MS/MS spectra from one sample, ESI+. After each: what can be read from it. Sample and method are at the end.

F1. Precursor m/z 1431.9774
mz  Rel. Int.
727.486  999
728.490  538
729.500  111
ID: Tentative composition C90H138NaO8P2+. This ion alone may not settle the call. Much of the strong signal is not assigned to this ion. Observed at 12.1 min.

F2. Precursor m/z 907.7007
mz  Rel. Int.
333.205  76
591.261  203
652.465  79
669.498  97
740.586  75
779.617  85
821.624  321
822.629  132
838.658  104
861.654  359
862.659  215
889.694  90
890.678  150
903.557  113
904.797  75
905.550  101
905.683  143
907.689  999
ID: Losses from the precursor: NH3 to 890.678, H2O to 889.694, C2H6O to 861.654. Formula: undetermined. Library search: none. Observed at 11.1 min.

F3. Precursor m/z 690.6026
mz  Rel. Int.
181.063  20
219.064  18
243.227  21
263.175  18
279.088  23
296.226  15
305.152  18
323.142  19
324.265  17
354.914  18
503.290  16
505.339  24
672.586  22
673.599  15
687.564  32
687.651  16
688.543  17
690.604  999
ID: Tentative composition C43H80NO5+. Observed at 11.3 min.

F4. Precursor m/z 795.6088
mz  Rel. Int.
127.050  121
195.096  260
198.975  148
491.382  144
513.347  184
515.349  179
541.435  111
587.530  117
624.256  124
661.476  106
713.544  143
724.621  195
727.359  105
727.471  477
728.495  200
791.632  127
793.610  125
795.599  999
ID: Formula: undetermined. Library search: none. Observed at 11.8 min.

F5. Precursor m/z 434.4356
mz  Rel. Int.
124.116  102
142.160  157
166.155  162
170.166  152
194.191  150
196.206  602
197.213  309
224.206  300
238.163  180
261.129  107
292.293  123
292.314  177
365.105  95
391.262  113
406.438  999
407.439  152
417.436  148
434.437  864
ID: Tentative formulas, best first: C29H56NO+ 0.59. Top candidate: [M+H]+ of C29H55NO. Assuming C29H56NO+: fragment formulas: 406.438 C28H56N+, 196.206 C13H26N+, 194.191 C13H24N+, 142.160 C9H20N+. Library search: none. Observed at 11.4 min.

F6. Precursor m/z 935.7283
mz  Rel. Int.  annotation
245.104  127  C11H17O6+
319.219  147
485.348  182
487.373  120  C29H52NaO4+
503.248  289
504.242  121
599.506  199  C39H67O4+
637.478  128
653.475  177
682.511  181
765.601  164
768.603  152
807.616  465  C49H84NaO7+ loss of C8H16O
808.622  178
932.556  121
932.694  207
933.717  356
935.733  999  precursor
ID: Tentative composition C57H100NaO8+. Observed at 11.6 min.

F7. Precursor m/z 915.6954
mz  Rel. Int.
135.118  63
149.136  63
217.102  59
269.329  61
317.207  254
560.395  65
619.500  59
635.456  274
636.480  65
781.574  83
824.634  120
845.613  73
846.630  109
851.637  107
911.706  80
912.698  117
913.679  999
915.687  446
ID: Losses from the precursor: C3H9NO2 to 824.634. By mass alone: 135.118 C10H15+. Formula: undetermined. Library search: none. Observed at 12.0 min.

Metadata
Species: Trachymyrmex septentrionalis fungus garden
Mass spectrometer: maXis
Preparation in this study: Fungus gardens extracted with dichloromethane:methanol 2:1; UltiMate 3000 UPLC, Kinetex C18 1.7 um 50x2.1 mm column, maXis Q-TOF, ESI positive.
Run details: method: reverse phase C18, ESI positive, maXis Q-TOF; latitude and longitude as deposited: 32.55 N, 82.12 W; material: fungus garden; extract: dichloromethane-methanol 2:1
Dataset: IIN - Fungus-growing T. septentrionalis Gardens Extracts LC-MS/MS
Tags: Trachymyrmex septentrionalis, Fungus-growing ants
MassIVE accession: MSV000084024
